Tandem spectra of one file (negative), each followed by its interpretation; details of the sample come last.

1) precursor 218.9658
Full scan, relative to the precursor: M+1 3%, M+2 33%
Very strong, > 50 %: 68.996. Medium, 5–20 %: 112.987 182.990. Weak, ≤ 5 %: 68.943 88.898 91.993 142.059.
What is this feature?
Ion formula probably C3H2ClF6O2-. Confidence 0.84. Eluted at 9.4 min. Collision energy 53.
Fragment ions: 68.996 CF3-

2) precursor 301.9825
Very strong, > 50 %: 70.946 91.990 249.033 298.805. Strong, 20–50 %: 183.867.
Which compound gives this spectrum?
Likely inorganic or metal-containing ion. A better scan would help confirm this. Confidence 0.78. Eluted at 9.4 min. Collision energy 53.

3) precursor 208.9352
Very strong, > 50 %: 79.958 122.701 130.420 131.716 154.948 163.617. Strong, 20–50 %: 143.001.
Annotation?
Likely inorganic or metal-containing ion. Confidence 0.80. Eluted at 9.4 min. Collision energy 53.

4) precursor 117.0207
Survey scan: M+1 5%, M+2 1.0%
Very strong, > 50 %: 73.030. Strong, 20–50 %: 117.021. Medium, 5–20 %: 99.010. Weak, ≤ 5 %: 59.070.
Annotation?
Ion formula probably C5HN4-. This ion alone may not settle the call. Eluted at 9.4 min. Collision energy 53.

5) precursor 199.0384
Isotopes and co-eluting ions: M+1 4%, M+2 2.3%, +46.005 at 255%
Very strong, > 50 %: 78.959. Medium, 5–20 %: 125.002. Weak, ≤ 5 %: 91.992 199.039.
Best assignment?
Likely inorganic or metal-containing ion. A better scan would help confirm this. Confidence 0.78. Eluted at 9.4 min. Collision energy 53.

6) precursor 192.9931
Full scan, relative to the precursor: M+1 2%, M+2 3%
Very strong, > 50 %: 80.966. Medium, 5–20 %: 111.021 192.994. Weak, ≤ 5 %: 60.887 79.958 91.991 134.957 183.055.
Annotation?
Likely inorganic or metal-containing ion. Confidence 0.80. Eluted at 9.5 min. Collision energy 53.

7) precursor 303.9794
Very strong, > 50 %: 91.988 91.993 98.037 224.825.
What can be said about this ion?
Likely inorganic or metal-containing ion. A better scan would help confirm this. Confidence 0.78. Eluted at 9.5 min. Collision energy 53.

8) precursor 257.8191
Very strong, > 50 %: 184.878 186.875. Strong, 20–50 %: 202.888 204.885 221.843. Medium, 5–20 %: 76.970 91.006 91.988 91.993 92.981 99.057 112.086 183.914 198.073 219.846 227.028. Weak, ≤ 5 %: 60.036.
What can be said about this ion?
Likely inorganic or metal-containing ion. Confidence 0.80. Eluted at 9.5 min. Collision energy 53.

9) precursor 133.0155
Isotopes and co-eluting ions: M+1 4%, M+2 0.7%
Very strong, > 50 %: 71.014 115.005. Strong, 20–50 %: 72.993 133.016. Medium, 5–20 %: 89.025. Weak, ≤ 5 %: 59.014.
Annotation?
Ion formula probably C5HN4O-. A better scan would help confirm this. Eluted at 9.5 min. Collision energy 53.

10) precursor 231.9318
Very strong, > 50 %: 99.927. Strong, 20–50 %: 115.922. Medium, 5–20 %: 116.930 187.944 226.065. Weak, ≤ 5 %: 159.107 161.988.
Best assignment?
Likely inorganic or metal-containing ion. Confidence 0.80. Eluted at 9.5 min. Collision energy 53.

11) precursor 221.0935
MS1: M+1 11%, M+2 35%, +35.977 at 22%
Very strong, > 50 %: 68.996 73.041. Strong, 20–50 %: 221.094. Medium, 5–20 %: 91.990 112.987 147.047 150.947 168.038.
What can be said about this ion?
Likely Glycyl-phenylalanine, NCC(=O)NC(Cc1ccccc1)C(=O)O or a close isomer (C11H14N2O3, [M-H]-). Eluted at 9.5 min. Collision energy 53.

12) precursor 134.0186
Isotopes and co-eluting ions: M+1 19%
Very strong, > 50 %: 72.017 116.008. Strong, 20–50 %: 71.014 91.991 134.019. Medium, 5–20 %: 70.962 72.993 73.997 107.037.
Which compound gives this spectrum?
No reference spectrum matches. Formula: undetermined. Neutral losses: H2O to 116.008, C2H4O2 to 73.997. Eluted at 9.5 min. Collision energy 53.

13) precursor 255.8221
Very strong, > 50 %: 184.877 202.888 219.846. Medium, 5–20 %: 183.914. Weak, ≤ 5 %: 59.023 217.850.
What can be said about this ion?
Likely inorganic or metal-containing ion. Confidence 0.80. Eluted at 9.5 min. Collision energy 53.

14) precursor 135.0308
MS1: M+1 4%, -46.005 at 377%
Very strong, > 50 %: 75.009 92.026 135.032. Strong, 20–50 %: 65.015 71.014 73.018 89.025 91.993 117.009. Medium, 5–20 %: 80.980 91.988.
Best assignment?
Composition C5H3N4O-; not identified further. Eluted at 9.5 min. Collision energy 53.

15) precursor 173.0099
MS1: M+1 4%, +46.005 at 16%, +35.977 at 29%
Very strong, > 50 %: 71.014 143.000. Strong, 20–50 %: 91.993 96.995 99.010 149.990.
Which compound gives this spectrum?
Tentatively Dehydroascorbic acid, O=C1OC(C(O)CO)C(=O)C1=O or a related isomer (C6H6O6, [M-H]-). Eluted at 9.6 min. Collision energy 53.

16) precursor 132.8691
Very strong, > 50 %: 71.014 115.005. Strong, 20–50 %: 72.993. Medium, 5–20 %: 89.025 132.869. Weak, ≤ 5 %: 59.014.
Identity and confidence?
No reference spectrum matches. Formula: undetermined. The spectrum may be mixed. Eluted at 9.6 min. Collision energy 53.

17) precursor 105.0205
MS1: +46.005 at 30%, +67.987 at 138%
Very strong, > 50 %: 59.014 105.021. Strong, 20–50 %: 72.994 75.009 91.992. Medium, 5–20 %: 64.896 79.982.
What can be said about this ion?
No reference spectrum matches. Formula: undetermined. Neutral losses: CH2O to 75.009, CH4O to 72.994, CH2O2 to 59.014. Small ions: 75.009 C2H3O3-, 72.994 C2HO3-, 59.014 C2H3O2-. Eluted at 9.6 min. Collision energy 53.

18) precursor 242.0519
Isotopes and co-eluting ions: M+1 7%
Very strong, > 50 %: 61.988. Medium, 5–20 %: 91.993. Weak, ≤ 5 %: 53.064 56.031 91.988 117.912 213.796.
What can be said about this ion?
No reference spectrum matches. Tentative formulas, best first: C6H12NO9- (49% of fragment height). Neutral losses: C6H12O6 to 61.988. Eluted at 9.6 min. Collision energy 53.

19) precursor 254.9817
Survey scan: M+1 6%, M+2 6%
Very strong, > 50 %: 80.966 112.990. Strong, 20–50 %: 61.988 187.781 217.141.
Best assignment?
Ion formula probably C6H7O9S-. A better scan would help confirm this. Eluted at 9.6 min. Collision energy 53.

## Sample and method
Instrument: Thermo Q Exactive Orbitrap
Run type: pooled QC
Sample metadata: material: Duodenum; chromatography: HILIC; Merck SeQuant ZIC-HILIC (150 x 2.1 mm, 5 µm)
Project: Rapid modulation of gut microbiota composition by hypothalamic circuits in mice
